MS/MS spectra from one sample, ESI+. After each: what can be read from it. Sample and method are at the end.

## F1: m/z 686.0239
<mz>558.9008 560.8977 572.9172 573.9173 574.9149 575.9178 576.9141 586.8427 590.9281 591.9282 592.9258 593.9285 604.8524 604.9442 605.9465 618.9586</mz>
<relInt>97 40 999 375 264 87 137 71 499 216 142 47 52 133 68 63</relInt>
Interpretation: Likely inorganic or metal-containing ion. Eluted at 471 s.

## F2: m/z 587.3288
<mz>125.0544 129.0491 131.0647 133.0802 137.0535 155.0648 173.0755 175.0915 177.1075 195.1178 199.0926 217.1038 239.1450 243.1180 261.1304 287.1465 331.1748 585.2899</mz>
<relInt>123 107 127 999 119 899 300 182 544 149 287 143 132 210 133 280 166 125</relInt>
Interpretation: Ion formula probably C26H51O14+. This ion alone may not settle the call. Much of the strong signal is not assigned to this ion. Eluted at 281 s.

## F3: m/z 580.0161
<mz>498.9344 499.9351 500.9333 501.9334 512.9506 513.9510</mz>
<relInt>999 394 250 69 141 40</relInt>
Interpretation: Likely inorganic or metal-containing ion. Eluted at 420 s.

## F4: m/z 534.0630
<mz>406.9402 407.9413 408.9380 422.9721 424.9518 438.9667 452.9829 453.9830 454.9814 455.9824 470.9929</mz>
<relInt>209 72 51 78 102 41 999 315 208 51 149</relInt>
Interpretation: Likely inorganic or metal-containing ion. Eluted at 460 s.

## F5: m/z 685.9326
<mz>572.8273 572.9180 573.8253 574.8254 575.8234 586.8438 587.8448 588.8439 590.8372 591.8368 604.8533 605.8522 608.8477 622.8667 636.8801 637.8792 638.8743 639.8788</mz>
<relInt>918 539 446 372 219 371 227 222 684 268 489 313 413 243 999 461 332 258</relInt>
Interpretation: Likely inorganic or metal-containing ion. Eluted at 433 s.

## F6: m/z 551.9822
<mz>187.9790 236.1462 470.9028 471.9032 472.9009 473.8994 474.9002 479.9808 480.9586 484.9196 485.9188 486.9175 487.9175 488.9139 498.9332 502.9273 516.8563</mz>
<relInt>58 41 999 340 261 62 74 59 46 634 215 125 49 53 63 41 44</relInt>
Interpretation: Likely inorganic or metal-containing ion. Eluted at 352 s.

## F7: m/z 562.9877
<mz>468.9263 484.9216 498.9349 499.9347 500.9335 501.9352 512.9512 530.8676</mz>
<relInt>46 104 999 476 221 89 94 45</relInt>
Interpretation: Likely inorganic or metal-containing ion. Eluted at 445 s.

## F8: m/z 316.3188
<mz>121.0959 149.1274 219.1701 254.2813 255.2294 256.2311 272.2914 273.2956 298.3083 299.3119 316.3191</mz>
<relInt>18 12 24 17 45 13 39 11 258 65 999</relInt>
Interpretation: Ion formula probably C19H42NO2+. Eluted at 483 s.

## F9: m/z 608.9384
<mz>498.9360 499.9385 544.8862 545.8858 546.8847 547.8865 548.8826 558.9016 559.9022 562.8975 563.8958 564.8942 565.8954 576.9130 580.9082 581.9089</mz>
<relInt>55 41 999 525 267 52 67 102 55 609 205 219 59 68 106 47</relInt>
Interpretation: Likely inorganic or metal-containing ion. Eluted at 422 s.

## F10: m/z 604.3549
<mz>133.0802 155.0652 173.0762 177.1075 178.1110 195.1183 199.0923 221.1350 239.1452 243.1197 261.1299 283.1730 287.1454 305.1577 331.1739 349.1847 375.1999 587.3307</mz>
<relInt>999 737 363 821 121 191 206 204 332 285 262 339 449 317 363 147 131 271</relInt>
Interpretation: Ion formula probably C26H54NO14+. A better scan would help confirm this. Much of the strong signal is not assigned to this ion. Eluted at 285 s.

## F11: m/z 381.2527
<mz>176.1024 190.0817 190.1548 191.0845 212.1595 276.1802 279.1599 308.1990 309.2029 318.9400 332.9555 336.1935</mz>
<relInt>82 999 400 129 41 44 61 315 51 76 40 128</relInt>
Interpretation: Composition C24H33N2O2+; not identified further. Much of the strong signal is not assigned to this ion. Eluted at 368 s.

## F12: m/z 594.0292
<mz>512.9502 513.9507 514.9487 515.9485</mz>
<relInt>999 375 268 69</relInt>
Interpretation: Likely inorganic or metal-containing ion. Eluted at 486 s.

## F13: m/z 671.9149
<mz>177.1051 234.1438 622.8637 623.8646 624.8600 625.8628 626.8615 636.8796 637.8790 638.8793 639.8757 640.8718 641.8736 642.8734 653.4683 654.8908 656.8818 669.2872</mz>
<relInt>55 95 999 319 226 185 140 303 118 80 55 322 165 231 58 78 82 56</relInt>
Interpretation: Likely inorganic or metal-containing ion. Eluted at 380 s.

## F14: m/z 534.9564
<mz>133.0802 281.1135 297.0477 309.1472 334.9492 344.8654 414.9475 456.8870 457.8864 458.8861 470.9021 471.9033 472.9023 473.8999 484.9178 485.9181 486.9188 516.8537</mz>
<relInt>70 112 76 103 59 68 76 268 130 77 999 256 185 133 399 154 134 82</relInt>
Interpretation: Likely inorganic or metal-containing ion. Eluted at 353 s.

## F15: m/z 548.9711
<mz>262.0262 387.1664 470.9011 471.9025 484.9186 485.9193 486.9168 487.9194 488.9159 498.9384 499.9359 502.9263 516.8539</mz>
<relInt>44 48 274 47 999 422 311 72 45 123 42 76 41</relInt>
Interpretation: Likely inorganic or metal-containing ion. Eluted at 397 s.

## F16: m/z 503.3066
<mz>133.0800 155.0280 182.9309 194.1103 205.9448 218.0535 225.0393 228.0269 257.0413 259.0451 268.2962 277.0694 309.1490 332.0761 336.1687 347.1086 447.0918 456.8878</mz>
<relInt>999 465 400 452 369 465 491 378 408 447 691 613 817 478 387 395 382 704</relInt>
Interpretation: Ion formula probably C22H47O12+. This ion alone may not settle the call. Much of the strong signal is not assigned to this ion. Eluted at 278 s.

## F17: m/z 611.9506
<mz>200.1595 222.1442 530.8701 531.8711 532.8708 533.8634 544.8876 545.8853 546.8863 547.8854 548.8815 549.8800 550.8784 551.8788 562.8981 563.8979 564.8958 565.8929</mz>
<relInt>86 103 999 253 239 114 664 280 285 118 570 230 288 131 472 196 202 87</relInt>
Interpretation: Likely inorganic or metal-containing ion. Eluted at 377 s.

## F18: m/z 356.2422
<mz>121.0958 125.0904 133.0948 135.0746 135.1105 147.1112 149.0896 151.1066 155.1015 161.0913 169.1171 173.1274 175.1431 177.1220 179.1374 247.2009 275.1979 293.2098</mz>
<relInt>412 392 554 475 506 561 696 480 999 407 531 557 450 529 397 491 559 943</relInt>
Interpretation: Ion formula probably C19H34NO5+. Much of the strong signal is not assigned to this ion. Eluted at 478 s.

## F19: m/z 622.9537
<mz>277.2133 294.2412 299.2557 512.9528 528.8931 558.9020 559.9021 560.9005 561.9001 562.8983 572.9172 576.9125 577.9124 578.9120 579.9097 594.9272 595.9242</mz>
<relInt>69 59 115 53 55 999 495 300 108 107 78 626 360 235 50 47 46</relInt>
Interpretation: Likely inorganic or metal-containing ion. Eluted at 466 s.

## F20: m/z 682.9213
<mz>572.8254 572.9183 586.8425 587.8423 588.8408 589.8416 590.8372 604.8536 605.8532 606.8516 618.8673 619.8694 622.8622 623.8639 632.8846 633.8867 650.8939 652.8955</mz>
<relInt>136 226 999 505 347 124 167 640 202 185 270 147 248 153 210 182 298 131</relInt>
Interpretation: Likely inorganic or metal-containing ion. Eluted at 481 s.

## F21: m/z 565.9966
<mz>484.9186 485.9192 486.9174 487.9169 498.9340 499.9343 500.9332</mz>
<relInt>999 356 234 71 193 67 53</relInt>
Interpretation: Likely inorganic or metal-containing ion. Eluted at 396 s.

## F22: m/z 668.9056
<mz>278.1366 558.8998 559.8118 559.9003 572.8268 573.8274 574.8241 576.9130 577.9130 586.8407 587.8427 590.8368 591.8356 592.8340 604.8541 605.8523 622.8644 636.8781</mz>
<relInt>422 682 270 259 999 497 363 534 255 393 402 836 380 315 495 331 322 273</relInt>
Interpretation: Likely inorganic or metal-containing ion. Eluted at 413 s.

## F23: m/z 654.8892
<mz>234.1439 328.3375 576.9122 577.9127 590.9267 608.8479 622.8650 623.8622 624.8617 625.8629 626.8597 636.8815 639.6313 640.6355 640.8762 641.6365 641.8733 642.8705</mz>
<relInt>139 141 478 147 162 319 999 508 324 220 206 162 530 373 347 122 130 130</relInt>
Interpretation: Likely inorganic or metal-containing ion. Eluted at 382 s.

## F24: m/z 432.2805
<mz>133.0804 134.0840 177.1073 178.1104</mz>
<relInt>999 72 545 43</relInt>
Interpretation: Ion formula probably C18H42NO10+. The call may need more than this one scan. Much of the strong signal is not assigned to this ion. Eluted at 240 s.

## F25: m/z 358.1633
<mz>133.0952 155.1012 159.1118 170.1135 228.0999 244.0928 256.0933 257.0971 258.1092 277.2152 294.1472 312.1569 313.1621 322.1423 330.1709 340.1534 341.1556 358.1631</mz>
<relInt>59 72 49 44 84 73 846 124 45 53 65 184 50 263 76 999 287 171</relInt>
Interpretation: Ion formula probably C20H24NO5+. Eluted at 467 s.

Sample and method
Species: Aspergillus fumigatus
Instrument: impact II
Study design: Aspergillus fumigatus CBS144.89 was grown in three different media (AF6, YPD and EG:JM). The design compares metabolite profiles across media.
Run details: medium: AF6; strain: CBS144.89
Data set: Aspergillus fumigatus CBS144.89 in different media
MassIVE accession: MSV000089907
